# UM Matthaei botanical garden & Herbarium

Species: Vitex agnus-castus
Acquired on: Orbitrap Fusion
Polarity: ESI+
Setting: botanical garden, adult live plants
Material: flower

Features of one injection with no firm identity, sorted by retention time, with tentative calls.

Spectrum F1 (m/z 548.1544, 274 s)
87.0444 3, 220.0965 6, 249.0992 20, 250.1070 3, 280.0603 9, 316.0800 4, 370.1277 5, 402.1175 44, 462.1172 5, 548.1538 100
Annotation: Small ions: 87.0444 C4H7O2+. Formula candidates: C29H26NO10+ (score 0.49, explains 93%). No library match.

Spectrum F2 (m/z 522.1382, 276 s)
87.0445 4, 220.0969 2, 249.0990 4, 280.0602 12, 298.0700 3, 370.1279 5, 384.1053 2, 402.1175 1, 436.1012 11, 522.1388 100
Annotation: Best ion formula, uncertain: C25H25NNaO10+. This ion alone may not settle the call.
Peak assignments: 87.0445 C4H7O2+ | 220.0969 C12H14NO3+ | 249.0990 C13H15NO4+• | 280.0602 C16H10NO4+ | 384.1053 C18H19NNaO7+ | 522.1388 C25H25NNaO10+ (precursor)

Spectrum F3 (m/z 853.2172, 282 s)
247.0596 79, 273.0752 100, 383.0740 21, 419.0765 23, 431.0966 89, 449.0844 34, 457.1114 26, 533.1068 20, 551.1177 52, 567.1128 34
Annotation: Ion C41H41O20+, likely [M+H]+ of C41H40O20; structure open.
Peak assignments: 247.0596 C13H11O5+ | 273.0752 C15H13O5+ | 419.0765 C23H15O8+ | 431.0966 C21H19O10+ | 457.1114 C23H21O10+ | 533.1068 C28H21O11+ | 551.1177 C28H23O12+ | 567.1128 C28H23O13+
